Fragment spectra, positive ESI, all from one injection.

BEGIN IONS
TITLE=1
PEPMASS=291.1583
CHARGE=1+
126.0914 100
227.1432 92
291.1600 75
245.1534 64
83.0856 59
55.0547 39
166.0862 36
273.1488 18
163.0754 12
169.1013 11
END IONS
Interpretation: Ion formula probably C17H23O4+. Confidence 0.80. Retention 3.3 min.
Assigned peaks: m/z 55.0547 C4H7+; m/z 83.0856 C6H11+; m/z 163.0754 C10H11O2+; m/z 169.1013 C13H13+; m/z 227.1432 C16H19O+; m/z 245.1534 C16H21O2+; m/z 273.1488 C17H21O3+; m/z 291.1600 C17H23O4+ (precursor)

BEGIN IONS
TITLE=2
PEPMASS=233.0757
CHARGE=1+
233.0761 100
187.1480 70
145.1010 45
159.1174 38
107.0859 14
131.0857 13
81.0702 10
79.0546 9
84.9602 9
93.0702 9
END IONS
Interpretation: Low-mass fragments fit 145.1010 C11H13+, 131.0857 C10H11+, 107.0859 C8H11+, 93.0702 C7H9+, 81.0702 C6H9+, 79.0546 C6H7+. Retention 3.3 min.

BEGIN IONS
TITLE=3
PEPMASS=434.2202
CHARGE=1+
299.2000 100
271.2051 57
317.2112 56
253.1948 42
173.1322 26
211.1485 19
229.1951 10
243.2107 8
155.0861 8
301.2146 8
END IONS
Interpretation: Low-mass fragments fit 173.1322 C13H17+, 155.0861 C12H11+. Tentative formulas, best first: C23H33ClN3O3+ (84% of fragment height). Retention 3.3 min.

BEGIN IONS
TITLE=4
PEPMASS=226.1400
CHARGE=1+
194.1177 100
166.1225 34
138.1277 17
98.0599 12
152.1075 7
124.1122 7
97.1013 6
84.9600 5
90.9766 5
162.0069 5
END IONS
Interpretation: Low-mass fragments fit 97.1013 C7H13+. Retention 3.3 min.

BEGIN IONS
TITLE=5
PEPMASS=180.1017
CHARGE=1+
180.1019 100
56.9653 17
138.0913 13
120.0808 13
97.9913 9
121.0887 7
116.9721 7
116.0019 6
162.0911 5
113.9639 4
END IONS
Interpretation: Composition C10H14NO2+; not identified further. This scan alone may not settle the call. Retention 3.3 min.

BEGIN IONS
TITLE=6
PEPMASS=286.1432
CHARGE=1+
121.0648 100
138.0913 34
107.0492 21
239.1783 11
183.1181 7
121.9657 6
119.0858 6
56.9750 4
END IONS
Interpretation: [M+H]+ of C17H19NO3, probably 3-(4-hydroxyphenyl)-N-[2-(4-hydroxyphenyl)ethyl]propanamide, O=C(CCc1ccc(O)cc1)NCCc1ccc(O)cc1. Likely class: Phenols. Confidence 0.71. Retention 3.3 min.
Chance of each structure for C17H19NO3 [M+H]+: 0.71 3-(4-hydroxyphenyl)-N-[2-(4-hydroxyphenyl)ethyl]propanamide, O=C(CCc1ccc(O)cc1)NCCc1ccc(O)cc1; 0.29 something else
Assigned peaks: m/z 107.0492 C7H7O+ hydroxybenzyl; m/z 119.0858 C9H11+; m/z 121.0648 C8H9O+ from *CCc1ccc(O)cc1; m/z 138.0913 C8H12NO+ from *NCCc1ccc(O)cc1

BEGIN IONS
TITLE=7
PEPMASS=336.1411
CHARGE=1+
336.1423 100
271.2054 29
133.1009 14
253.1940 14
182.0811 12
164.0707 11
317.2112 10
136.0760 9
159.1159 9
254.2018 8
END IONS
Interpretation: Composition C15H23NNaO6+; not identified further. This scan alone may not settle the call. Retention 3.3 min.

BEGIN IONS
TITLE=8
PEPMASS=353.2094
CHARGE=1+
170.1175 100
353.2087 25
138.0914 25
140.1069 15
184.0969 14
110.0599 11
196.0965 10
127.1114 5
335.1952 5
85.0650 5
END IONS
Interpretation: Ion formula probably C21H30NaO3+. Another ion of the same compound would help confirm this. Some main peaks are unassigned, so the spectrum may be mixed. Retention 3.3 min.

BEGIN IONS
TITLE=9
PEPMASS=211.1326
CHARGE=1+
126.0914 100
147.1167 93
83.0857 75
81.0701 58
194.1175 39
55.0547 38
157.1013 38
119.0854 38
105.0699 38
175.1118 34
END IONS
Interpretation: Composition C12H19O3+; not identified further. Confidence 1.00. Retention 3.3 min.
Assigned peaks: m/z 55.0547 C4H7+; m/z 81.0701 C6H9+; m/z 83.0857 C6H11+; m/z 105.0699 C8H9+; m/z 119.0854 C9H11+; m/z 147.1167 C11H15+; m/z 157.1013 C12H13+; m/z 175.1118 C12H15O+

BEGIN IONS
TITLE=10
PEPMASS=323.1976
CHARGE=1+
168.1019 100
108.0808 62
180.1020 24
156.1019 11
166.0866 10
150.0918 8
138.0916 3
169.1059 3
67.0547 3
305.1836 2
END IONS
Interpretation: Low-mass fragments fit 166.0866 C9H12NO2+, 156.1019 C8H14NO2+, 150.0918 C9H12NO+, 108.0808 C7H10N+. Retention 3.4 min.

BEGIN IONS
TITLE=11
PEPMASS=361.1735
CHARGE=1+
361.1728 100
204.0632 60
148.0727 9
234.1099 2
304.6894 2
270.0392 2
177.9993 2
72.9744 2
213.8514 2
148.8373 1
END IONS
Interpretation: Ion formula probably C17H26N2NaO5+. This scan alone may not settle the call. Confidence 0.85. Retention 3.4 min.
Assigned peaks: m/z 148.0727 C7H11NNaO+; m/z 204.0632 C9H11NNaO3+; m/z 361.1728 C17H26N2NaO5+ (precursor)

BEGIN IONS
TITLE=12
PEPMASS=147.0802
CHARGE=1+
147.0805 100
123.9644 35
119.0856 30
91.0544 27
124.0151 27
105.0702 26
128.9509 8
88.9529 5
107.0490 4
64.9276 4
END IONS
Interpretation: Losses from the precursor: CO to 119.0856, C2H2O to 105.0702. Low-mass fragments fit 119.0856 C9H11+, 107.0490 C7H7O+, 105.0702 C8H9+, 91.0544 C7H7+. Retention 3.5 min.

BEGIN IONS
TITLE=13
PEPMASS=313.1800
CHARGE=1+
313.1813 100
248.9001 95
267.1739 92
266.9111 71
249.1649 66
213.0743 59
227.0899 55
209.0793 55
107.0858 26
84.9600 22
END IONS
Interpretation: Ion formula probably C20H25O3+. Retention 3.5 min.

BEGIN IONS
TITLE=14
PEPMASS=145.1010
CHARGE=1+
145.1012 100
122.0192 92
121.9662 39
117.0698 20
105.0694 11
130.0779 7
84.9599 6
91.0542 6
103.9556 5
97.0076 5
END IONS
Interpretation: Composition C11H13+; not identified further. This scan alone may not settle the call. Retention 3.5 min.

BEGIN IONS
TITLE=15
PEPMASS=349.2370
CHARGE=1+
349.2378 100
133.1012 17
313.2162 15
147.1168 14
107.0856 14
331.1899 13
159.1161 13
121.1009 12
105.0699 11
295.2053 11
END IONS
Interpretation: Tentatively Alfadolone, CC12CC(=O)C3C(CCC4CC(O)CCC43C)C1CCC2C(=O)CO (C21H32O4, [M+H]+). Likely class: Steroids and steroid derivatives. Confidence 0.62. Retention 3.5 min.
Chance of each structure for C21H32O4 [M+H]+: 0.62 Alfadolone, CC12CC(=O)C3C(CCC4CC(O)CCC43C)C1CCC2C(=O)CO; 0.05 CC(=O)C1(O)CCC2C3CCC4CC(O)CCC4(C)C3C(=O)CC21C; 0.04 CC12CCC(O)CC1CCC1C2CCC2(C)C1CC1OC12C(=O)CO; 0.29 something else
Assigned peaks: m/z 105.0699 C8H9+; m/z 107.0856 C8H11+; m/z 121.1009 C9H13+; m/z 133.1012 C10H13+; m/z 147.1168 C11H15+; m/z 159.1161 C12H15+; m/z 295.2053 C21H27O+; m/z 313.2162 C21H29O2+; m/z 349.2378 C21H33O4+ (precursor)

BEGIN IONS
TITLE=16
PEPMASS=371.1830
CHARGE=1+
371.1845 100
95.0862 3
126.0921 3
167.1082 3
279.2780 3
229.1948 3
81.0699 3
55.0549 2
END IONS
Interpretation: Ion formula probably C20H28NaO5+. Confidence 0.51. Retention 3.6 min.
Assigned peaks: m/z 55.0549 C4H7+; m/z 81.0699 C6H9+; m/z 95.0862 C7H11+; m/z 229.1948 C17H25+; m/z 371.1845 C20H28NaO5+ (precursor)

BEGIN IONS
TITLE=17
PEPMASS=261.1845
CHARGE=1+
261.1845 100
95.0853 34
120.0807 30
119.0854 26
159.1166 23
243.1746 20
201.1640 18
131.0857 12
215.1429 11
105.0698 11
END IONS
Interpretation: Losses from the precursor: H2O to 243.1746, C2H6O to 215.1429, C2H4O2 to 201.1640. Low-mass fragments fit 159.1166 C12H15+, 131.0857 C10H11+, 119.0854 C9H11+, 105.0698 C8H9+, 95.0853 C7H11+. Retention 3.6 min.

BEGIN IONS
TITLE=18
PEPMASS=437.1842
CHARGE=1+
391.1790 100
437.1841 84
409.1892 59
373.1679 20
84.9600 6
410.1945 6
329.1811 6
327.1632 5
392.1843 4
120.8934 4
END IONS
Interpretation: Losses from the precursor: CO to 409.1892, CH2O2 to 391.1790, CH2O2 + H2O to 373.1679. Tentative formulas, best first: C20H29N4O5S+ (59% of fragment height). Retention 3.6 min.

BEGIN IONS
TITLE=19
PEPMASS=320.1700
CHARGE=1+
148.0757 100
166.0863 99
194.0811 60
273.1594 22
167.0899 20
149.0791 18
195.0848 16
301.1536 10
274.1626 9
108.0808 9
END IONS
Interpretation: Low-mass fragments fit 108.0808 C7H10N+. Retention 3.6 min.

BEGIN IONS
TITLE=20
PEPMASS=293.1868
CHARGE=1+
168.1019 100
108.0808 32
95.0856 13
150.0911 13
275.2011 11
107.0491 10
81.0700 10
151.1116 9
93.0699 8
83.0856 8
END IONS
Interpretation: Ion formula probably C16H25N2O3+. This scan alone may not settle the call. Confidence 0.85. Retention 3.7 min.
Assigned peaks: m/z 81.0700 C6H9+; m/z 83.0856 C6H11+; m/z 93.0699 C7H9+; m/z 95.0856 C7H11+; m/z 107.0491 C7H7O+; m/z 108.0808 C7H10N+; m/z 150.0911 C9H12NO+; m/z 151.1116 C10H15O+; m/z 168.1019 C9H14NO2+

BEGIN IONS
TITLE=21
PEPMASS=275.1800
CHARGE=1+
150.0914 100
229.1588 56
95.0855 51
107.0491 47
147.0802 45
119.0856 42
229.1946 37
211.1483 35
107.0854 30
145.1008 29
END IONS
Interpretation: Low-mass fragments fit 145.1008 C11H13+, 119.0856 C9H11+, 95.0855 C7H11+. Retention 3.7 min.

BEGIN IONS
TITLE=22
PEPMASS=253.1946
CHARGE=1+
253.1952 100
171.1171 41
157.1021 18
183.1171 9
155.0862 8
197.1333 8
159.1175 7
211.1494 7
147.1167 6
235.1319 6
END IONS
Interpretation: Ion formula probably C19H25+. Confidence 0.86. Retention 3.7 min.
Assigned peaks: m/z 147.1167 C11H15+; m/z 155.0862 C12H11+; m/z 157.1021 C12H13+; m/z 159.1175 C12H15+; m/z 171.1171 C13H15+; m/z 183.1171 C14H15+; m/z 197.1333 C15H17+; m/z 253.1952 C19H25+ (precursor)

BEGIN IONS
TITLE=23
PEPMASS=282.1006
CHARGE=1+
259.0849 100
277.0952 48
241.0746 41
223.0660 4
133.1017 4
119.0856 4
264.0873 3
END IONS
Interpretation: Likely metal adduct ion. Confidence 0.75. Retention 3.7 min.

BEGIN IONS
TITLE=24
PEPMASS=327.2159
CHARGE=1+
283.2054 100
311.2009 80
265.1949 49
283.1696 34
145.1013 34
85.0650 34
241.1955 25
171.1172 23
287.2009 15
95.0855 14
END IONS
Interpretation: Composition C18H31O5+; not identified further. This scan alone may not settle the call. Some main peaks are unassigned, so the spectrum may be mixed. Retention 3.7 min.

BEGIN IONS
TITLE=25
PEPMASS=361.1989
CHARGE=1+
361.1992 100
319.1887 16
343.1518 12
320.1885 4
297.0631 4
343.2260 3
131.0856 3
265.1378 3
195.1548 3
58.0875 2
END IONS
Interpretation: Losses from the precursor: C2H2O to 319.1887. Low-mass fragments fit 131.0856 C10H11+. Retention 3.8 min.

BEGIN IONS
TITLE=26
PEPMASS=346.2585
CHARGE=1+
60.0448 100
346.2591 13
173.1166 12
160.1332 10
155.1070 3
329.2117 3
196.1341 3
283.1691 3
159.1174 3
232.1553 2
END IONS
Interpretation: Ion formula probably C18H36NO5+. This scan alone may not settle the call. Confidence 0.77. Retention 3.8 min.
Assigned peaks: m/z 60.0448 C2H6NO+; m/z 160.1332 C8H18NO2+; m/z 173.1166 C9H17O3+; m/z 346.2591 C18H36NO5+ (precursor)

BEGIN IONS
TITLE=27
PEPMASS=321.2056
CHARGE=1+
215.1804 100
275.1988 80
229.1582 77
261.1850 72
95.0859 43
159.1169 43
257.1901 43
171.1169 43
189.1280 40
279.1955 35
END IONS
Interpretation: C19H29O4+; most likely C19H28O4 as [M+H]+. No structure assigned. Confidence 0.85. Retention 3.8 min.
Assigned peaks: m/z 95.0859 C7H11+; m/z 159.1169 C12H15+; m/z 171.1169 C13H15+; m/z 189.1280 C13H17O+; m/z 215.1804 C16H23+; m/z 229.1582 C16H21O+; m/z 257.1901 C18H25O+; m/z 261.1850 C17H25O2+; m/z 279.1955 C17H27O3+

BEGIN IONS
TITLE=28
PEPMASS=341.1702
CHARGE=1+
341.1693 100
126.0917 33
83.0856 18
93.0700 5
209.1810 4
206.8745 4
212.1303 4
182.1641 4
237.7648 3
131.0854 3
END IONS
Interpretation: Ion formula probably C16H25N2O6+. Confidence 0.60. Retention 3.8 min.
Chance of each structure for C16H21NO6 [M+NH4]+: 0.30 Remetinostat, COC(=O)c1ccc(OC(=O)CCCCCCC(=O)NO)cc1; 0.70 something else
Assigned peaks: m/z 83.0856 C6H11+; m/z 93.0700 C7H9+; m/z 126.0917 C7H12NO+; m/z 131.0854 C10H11+; m/z 212.1303 C14H16N2+•; m/z 341.1693 C16H25N2O6+ (precursor)

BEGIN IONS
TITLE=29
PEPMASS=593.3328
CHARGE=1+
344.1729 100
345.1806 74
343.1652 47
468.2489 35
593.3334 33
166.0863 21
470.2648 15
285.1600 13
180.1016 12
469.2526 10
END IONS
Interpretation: C33H45N4O6+; most likely C33H44N4O6 as [M+H]+. No structure assigned. Likely class: Tetrapyrroles and derivatives. Confidence 0.84. Retention 3.8 min.
Chance of each structure for C33H44N4O6 [M+H]+: 0.12 CCC1=C(C)C(=O)NC1CC1=NC(=Cc2[nH]c(CC3NC(=O)C(CC)C3C)c(C)c2CCC(=O)O)C(CCC(=O)O)=C1C (in silico); 0.04 CCC=C(C)C(Cc1[nH]c(C=C2N=C(CC3NC(=O)C(C)=C3CC)C(C)=C2CCC(=O)O)c(CCC(=O)O)c1C)NC=O; 0.84 something else
Assigned peaks: m/z 166.0863 C9H12NO2+; m/z 180.1016 C10H14NO2+; m/z 285.1600 C17H21N2O2+; m/z 343.1652 C19H23N2O4+; m/z 344.1729 C19H24N2O4+•; m/z 345.1806 C19H25N2O4+; m/z 468.2489 C26H34N3O5+; m/z 470.2648 C26H36N3O5+; m/z 593.3334 C33H45N4O6+ (precursor)

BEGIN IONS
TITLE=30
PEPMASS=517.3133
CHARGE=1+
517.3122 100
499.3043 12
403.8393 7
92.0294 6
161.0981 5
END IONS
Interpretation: C28H46NaO7+; most likely C28H46O7 as [M+Na]+. No structure assigned. Retention 3.9 min.

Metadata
Source: Rattus norvegicus
Instrument: Q Exactive
Preparation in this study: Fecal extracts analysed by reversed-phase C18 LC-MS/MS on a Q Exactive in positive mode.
Sample: material: feces; treatment: control diet; setting: chronic disruption of rhythms
Dataset: ONR Primary - Rat - fecal
Repository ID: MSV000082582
